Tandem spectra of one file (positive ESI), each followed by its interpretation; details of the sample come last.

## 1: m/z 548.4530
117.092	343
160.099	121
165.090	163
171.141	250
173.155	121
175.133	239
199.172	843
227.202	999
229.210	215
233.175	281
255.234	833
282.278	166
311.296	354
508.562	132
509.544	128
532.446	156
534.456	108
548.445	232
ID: Ion formula probably C30H62NO7+. A better scan would help confirm this. Eluted at 527 s.

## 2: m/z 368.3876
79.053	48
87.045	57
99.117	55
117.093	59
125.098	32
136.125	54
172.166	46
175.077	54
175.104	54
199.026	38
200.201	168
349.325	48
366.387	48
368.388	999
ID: The ion is C24H50NO+. A better scan would help confirm this. Eluted at 532 s.

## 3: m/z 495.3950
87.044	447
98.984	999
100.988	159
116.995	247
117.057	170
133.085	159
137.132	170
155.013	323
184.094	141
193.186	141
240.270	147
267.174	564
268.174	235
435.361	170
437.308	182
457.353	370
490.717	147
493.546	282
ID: Fragments with one fitting formula: 137.132 C10H17+, 87.044 C4H7O2+. Eluted at 533 s.

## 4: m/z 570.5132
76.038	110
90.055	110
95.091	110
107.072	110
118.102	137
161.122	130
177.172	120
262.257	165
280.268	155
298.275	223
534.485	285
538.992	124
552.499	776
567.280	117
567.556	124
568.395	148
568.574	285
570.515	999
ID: Fragments with one fitting formula: 90.055 C3H8NO2+. Eluted at 533 s.

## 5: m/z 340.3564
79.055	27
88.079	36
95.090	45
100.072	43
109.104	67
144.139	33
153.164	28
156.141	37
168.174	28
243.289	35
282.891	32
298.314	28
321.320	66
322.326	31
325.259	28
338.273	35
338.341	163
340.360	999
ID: Fragments with one fitting formula: 168.174 C11H22N+, 153.164 C11H21+, 144.139 C8H18NO+, 79.055 C6H7+. Eluted at 534 s.

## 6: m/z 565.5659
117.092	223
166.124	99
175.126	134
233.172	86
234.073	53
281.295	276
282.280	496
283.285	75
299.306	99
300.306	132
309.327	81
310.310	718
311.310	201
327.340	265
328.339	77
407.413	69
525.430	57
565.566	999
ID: Likely formula C36H72N2O2 ([M+H]+, ion C36H73N2O2+). Eluted at 538 s.
Ranked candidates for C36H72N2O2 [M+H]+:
  N-[2-(hexadecanoylamino)ethyl]octadecanamide, CCCCCCCCCCCCCCCCCC(=O)NCCNC(=O)CCCCCCCCCCCCCCC (0.33)
  N-[4-(hexadecanoylamino)butyl]hexadecanamide, CCCCCCCCCCCCCCCC(=O)NCCCCNC(=O)CCCCCCCCCCCCCCC (0.25)
  not listed (0.42)
Assigned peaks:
  281.295 C18H37N2+
  282.280 C18H36NO+
  299.306 C18H39N2O+
  309.327 C20H41N2+
  310.310 C20H40NO+
  565.566 precursor

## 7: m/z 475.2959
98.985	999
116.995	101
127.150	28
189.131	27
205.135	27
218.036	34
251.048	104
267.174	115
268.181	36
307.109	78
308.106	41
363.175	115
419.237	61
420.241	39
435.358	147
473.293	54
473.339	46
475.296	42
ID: Ion formula probably C28H44O4P+. A better scan would help confirm this. Eluted at 541 s.
Assigned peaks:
  98.985 H4O4P+
  267.174 C19H23O+
  307.109 C16H20O4P+
  475.296 precursor

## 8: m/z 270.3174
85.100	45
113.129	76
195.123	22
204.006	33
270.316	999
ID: The ion is C18H40N+. A better scan would help confirm this. Eluted at 541 s.

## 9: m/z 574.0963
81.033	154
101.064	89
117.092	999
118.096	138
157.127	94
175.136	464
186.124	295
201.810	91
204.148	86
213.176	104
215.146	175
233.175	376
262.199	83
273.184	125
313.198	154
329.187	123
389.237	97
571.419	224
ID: Fragments with one fitting formula: 117.092 C6H13O2+. Eluted at 541 s.

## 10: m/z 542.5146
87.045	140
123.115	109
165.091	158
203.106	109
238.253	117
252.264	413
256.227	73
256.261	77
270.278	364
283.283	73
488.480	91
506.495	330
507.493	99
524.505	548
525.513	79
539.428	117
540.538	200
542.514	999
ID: Likely formula C33H67NO4 ([M+H]+, ion C33H68NO4+). Eluted at 545 s.

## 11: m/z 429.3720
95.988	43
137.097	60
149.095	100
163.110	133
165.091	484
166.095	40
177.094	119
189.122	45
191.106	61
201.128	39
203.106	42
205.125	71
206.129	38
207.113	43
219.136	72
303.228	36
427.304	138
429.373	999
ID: The ion is C29H49O2+. A better scan would help confirm this. Eluted at 547 s.
Assigned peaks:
  149.095 C10H13O+
  165.091 C10H13O2+
  191.106 C12H15O2+
  201.128 C14H17O+
  203.106 C13H15O2+
  429.373 precursor

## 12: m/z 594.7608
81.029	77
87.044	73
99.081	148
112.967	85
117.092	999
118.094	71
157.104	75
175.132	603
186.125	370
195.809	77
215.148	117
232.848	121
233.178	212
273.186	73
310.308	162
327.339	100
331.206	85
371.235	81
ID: Fragments with one fitting formula: 117.092 C6H13O2+, 87.044 C4H7O2+. Eluted at 552 s.

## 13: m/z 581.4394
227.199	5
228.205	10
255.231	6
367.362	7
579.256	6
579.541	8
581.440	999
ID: Ion formula probably C32H62NaO7+. Another ion of the same compound would help confirm this. Eluted at 552 s.

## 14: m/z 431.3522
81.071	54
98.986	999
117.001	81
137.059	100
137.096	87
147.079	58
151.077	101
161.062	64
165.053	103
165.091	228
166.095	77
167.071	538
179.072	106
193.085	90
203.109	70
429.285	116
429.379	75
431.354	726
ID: Ion formula probably C28H47O3+. Eluted at 553 s.

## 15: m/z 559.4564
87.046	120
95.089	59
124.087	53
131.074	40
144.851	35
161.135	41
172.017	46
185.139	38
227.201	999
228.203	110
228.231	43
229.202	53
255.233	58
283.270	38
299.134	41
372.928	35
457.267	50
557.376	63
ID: Ion formula probably C32H63O7+. Eluted at 553 s.
Ranked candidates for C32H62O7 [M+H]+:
  CCCCCCCCCCCC(=O)OCCOCCOCCOCCOC(=O)CCCCCCCCCCC (0.21)
  not listed (0.79)
Assigned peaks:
  227.201 C14H27O2+
  255.233 C16H31O2+

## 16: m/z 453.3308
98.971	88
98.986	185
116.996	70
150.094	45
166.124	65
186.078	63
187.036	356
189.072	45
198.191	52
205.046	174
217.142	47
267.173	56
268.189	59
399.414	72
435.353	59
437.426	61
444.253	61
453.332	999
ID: Ion formula probably C23H50O6P+. A better scan would help confirm this. Eluted at 554 s.

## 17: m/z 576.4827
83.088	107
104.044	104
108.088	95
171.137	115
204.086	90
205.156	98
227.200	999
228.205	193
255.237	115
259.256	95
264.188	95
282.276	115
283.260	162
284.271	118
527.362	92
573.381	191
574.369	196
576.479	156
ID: Ion formula probably C32H66NO7+. A better scan would help confirm this. Eluted at 554 s.
Assigned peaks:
  171.137 C10H19O2+
  204.086 C8H14NO5+
  227.200 C14H27O2+
  576.479 precursor

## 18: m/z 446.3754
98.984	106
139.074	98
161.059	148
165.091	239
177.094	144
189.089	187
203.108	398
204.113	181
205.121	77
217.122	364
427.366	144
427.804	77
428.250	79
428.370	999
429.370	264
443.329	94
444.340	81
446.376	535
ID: Unassigned. Eluted at 555 s.

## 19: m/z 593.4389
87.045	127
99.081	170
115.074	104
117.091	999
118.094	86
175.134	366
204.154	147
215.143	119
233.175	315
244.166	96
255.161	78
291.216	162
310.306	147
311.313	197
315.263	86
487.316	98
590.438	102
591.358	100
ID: Tentatively the lipid HexCer 24:1;O3 (C30H57NO9, [M+NH4]+). A better scan would help confirm this. Eluted at 555 s.
Assigned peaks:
  87.045 C4H7O2+
  115.074 C6H11O2+
  117.091 C6H13O2+
  215.143 C15H19O+
  233.175 C12H25O4+
  291.216 C15H31O5+
  315.263 C17H35N2O3+

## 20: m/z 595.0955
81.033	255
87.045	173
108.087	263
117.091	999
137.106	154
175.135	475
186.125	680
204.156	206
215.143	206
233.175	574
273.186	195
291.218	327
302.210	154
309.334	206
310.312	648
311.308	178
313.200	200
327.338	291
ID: Fragments with one fitting formula: 117.091 C6H13O2+. Eluted at 556 s.

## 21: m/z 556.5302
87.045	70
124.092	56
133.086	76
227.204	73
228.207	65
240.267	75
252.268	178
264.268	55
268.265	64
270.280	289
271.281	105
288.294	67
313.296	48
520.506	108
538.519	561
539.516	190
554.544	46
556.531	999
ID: Likely formula C34H69NO4 ([M+H]+, ion C34H70NO4+). Class: Sphingolipids. A better scan would help confirm this. Eluted at 556 s.
Assigned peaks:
  240.267 C16H34N+
  252.268 C17H34N+
  264.268 C18H34N+
  520.506 C34H66NO2+
  538.519 C34H68NO3+
  556.531 precursor

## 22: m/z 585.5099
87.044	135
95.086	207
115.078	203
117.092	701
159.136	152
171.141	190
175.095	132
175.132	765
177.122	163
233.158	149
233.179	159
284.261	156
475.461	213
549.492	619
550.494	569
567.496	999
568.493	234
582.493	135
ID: Ion formula probably C35H69O6+. Eluted at 557 s.

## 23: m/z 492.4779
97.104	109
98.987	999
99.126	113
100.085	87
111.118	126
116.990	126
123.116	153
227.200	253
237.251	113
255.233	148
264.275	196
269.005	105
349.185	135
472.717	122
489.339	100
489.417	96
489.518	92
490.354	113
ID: The ion is C32H62NO2+. A better scan would help confirm this. Some main peaks are unassigned, so the spectrum may be mixed. Eluted at 560 s.

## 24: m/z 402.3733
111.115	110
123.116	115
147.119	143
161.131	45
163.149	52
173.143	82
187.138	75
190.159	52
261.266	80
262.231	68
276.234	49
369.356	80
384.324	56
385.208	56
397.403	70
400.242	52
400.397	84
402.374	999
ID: Ion formula probably C27H48NO+. A better scan would help confirm this. Eluted at 565 s.

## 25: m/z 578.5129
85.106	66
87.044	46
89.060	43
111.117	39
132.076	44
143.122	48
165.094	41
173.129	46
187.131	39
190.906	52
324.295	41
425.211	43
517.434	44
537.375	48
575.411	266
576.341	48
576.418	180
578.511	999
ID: The ion is C34H69NNaO4+. Another ion of the same compound would help confirm this. Eluted at 567 s.

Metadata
Source: Homo sapiens
MS platform: maXis
Study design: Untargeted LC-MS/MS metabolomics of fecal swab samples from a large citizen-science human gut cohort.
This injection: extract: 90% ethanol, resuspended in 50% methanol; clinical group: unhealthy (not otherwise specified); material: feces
Dataset: AmericanGut3K dataset
Accession: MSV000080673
